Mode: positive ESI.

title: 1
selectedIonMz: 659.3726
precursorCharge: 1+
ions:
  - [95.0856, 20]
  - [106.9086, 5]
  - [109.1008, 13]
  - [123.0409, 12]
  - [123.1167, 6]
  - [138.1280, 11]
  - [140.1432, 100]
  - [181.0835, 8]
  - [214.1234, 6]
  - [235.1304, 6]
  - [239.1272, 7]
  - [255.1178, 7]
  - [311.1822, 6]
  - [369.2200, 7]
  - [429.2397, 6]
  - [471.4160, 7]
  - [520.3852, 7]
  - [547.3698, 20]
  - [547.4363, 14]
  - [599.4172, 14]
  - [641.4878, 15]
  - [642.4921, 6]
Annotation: Small ions: 140.1432 C9H18N+, 138.1280 C9H16N+, 123.1167 C9H15+, 109.1008 C8H13+, 95.0856 C7H11+. No confident formula. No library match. RT 561 s.

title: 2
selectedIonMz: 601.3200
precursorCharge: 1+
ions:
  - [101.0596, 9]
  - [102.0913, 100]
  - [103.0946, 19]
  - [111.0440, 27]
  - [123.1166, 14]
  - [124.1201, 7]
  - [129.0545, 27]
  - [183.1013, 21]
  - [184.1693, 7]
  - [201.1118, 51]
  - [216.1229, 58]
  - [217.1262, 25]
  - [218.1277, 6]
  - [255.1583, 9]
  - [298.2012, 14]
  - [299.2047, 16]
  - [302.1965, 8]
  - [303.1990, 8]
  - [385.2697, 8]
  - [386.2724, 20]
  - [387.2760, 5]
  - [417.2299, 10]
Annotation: Composition C30H49O12+; not identified further. This scan alone may not settle the call. RT 564 s.

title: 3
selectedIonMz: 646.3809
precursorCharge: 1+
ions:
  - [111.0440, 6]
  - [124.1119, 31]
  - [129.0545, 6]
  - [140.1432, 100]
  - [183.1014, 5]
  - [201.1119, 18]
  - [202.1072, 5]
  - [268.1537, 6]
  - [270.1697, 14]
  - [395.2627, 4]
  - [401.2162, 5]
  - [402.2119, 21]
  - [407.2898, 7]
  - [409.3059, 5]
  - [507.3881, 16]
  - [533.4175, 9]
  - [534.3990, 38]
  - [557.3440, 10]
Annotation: Small ions: 140.1432 C9H18N+, 124.1119 C8H14N+. No confident formula. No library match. RT 564 s.

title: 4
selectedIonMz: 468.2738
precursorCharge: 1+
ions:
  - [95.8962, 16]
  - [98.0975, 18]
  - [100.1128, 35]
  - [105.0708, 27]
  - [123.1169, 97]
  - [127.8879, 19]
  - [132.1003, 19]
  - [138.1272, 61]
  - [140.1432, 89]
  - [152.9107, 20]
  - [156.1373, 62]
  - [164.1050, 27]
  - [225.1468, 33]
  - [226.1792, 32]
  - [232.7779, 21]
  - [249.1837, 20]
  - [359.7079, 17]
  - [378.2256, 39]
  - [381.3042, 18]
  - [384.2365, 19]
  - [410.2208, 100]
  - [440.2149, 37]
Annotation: Small ions: 140.1432 C9H18N+, 138.1272 C9H16N+, 123.1169 C9H15+, 100.1128 C6H14N+. No confident formula. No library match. RT 566 s.

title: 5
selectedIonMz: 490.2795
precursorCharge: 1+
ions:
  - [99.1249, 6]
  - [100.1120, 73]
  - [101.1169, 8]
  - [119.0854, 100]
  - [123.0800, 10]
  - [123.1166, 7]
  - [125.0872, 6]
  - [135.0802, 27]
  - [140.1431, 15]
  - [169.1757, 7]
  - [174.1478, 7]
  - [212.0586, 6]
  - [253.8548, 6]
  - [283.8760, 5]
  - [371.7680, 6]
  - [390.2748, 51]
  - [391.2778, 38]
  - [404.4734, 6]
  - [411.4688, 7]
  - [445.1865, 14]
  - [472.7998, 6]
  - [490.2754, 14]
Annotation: Small ions: 140.1431 C9H18N+, 123.1166 C9H15+, 119.0854 C9H11+, 100.1120 C6H14N+. No confident formula. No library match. RT 569 s.

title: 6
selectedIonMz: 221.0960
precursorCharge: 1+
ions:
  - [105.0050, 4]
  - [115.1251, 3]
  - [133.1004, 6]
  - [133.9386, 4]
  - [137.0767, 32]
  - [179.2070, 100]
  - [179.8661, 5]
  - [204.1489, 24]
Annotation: Tentative composition C16H13O+. This scan alone may not settle the call. Some main peaks are unassigned, so the spectrum may be mixed. RT 570 s.

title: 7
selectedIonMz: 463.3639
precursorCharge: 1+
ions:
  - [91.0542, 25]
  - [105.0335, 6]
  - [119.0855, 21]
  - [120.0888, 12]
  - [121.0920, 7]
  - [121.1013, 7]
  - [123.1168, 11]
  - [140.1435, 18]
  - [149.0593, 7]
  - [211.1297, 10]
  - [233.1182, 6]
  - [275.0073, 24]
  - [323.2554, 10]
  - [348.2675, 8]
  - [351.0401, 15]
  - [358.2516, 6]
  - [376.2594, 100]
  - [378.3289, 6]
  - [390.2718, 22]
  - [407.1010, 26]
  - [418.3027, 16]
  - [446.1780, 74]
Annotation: Small ions: 140.1435 C9H18N+, 123.1168 C9H15+, 121.1013 C9H13+, 119.0855 C9H11+, 91.0542 C7H7+. No confident formula. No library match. RT 570 s.

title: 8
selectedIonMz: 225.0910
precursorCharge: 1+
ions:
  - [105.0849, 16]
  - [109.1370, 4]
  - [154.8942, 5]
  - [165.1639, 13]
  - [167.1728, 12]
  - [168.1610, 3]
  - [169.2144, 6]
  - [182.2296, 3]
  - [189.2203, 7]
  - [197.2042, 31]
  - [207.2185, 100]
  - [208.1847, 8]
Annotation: Composition C15H13O2+; not identified further. This scan alone may not settle the call. Some main peaks are unassigned, so the spectrum may be mixed. RT 571 s.

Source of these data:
Sample origin: Homo sapiens
Acquired on: LTQ Orbitrap Velos
Method: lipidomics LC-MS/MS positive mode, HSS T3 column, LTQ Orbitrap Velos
Treatment: icMERS-CoV infection
Material: primary human airway epithelial cells
Time: 48 h
Project: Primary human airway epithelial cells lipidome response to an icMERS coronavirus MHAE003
